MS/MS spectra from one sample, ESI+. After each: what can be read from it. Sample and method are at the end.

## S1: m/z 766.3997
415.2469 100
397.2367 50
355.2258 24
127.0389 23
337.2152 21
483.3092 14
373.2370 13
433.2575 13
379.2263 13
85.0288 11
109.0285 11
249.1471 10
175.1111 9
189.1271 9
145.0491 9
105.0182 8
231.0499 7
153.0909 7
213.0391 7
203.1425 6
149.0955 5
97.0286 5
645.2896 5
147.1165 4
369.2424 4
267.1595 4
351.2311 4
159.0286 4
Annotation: Fragments with one fitting formula: 109.0285 C6H5O2+, 105.0182 C3H5O4+, 85.0288 C4H5O2+. Observed at 431 s.

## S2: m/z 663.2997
127.0389 100 C6H7O3+
663.2928 48
109.0287 25 C6H5O2+
415.2462 23 C25H35O5+
231.0493 21 C9H11O7+
397.2359 16 C25H33O4+
85.0289 16 C4H5O2+
81.0339 16 C5H5O+
213.0394 14 C9H9O6+
495.2638 14
69.0341 14 C4H5O+
337.2148 11 C23H29O2+
355.2261 10 C23H31O3+
551.3269 9
175.1119 9 C12H15O+
589.2263 8 C30H37O12+ loss of C4H10O
203.1431 8 C14H19O+
373.2368 7 C23H33O4+
187.0603 7 C8H11O5+
645.2822 7
189.1273 6 C13H17O+
99.0442 6 C5H7O2+
149.0961 6 C10H13O+
249.1490 6 C15H21O3+
187.1097 6
231.1378 6 C15H19O2+
184.0730 6
379.2251 6
Annotation: Ion formula probably C34H47O13+. Observed at 431 s.

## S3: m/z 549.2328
147.0439 100 C9H7O2+
293.1010 11 C15H17O6+
57.0706 11 C4H9+
95.0859 10 C7H11+
83.0860 10 C6H11+
139.0751 10 C8H11O2+
109.1014 9 C8H13+
97.1015 9 C7H13+
71.0861 8 C5H11+
69.0704 7 C5H9+
81.0704 6 C6H9+
85.1015 6 C6H13+
97.0653 5 C6H9O+
155.0104 5
184.0737 5
121.1013 4 C9H13+
239.2369 4 C16H31O+
451.3413 4
135.0802 4
107.0859 3
135.1165 3
133.1013 3
111.1168 3
165.0547 3
123.1172 3
161.1330 3
159.1162 3
131.0491 3
Annotation: Ion formula probably C28H37O11+. Observed at 444 s.

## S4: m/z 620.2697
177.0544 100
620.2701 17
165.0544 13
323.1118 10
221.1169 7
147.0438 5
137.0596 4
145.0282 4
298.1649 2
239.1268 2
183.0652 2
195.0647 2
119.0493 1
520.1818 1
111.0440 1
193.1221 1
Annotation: Formula candidates: C31H42NO12+ (score 0.62, explains 100%). Top candidate: [M+NH4]+ of C31H38O12. Assuming C31H42NO12+: assigned ions: 323.1118 C16H19O7+, 221.1169 C13H17O3+, 177.0544 C10H9O3+, 165.0544 C9H9O3+, 147.0438 C9H7O2+. Observed at 437 s.

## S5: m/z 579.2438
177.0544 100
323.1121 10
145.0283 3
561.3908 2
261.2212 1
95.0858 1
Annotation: Formula candidates: C29H39O12+ (score 0.83, explains 92%). Assuming C29H39O12+: main product ions: 323.1121 C16H19O7+, 177.0544 C10H9O3+. Observed at 444 s.

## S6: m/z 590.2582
147.0438 100 C9H7O2+
590.2586 15 precursor
165.0544 13 C9H9O3+
293.1014 11 C15H17O6+
221.1168 8 C13H17O3+
137.0596 5 C8H9O2+
298.1644 3
119.0490 2
83.0497 2
89.0601 2
183.0647 1
490.1704 1
60.0451 1
291.2301 1
Annotation: Ion formula probably C30H40NO11+. Observed at 435 s.

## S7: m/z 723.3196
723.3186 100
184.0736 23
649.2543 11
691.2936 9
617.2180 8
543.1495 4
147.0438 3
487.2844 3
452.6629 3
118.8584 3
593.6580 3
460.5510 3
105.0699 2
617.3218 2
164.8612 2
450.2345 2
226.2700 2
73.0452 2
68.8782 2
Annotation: Neutral losses: CH4O to 691.2936. Fragments with one fitting formula: 105.0699 C8H9+. Observed at 445 s.

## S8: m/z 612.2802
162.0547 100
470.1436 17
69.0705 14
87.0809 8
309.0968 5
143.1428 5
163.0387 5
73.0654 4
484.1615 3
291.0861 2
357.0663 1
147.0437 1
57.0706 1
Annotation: Formula candidates: C33H42NO10+ (score 0.60, explains 97%). Assuming C33H42NO10+: fragments: 470.1436 C24H24NO9+, 309.0968 C15H17O7+, 163.0387 C9H7O3+, 162.0547 C9H8NO2+, 143.1428 C9H19O+, 87.0809 C5H11O+, 69.0705 C5H9+. Observed at 442 s.

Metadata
Source: Veronicastrum virginicum
Mass spectrometer: Orbitrap Fusion
Run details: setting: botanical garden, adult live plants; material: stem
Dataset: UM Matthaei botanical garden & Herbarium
Keywords: Plant peptides
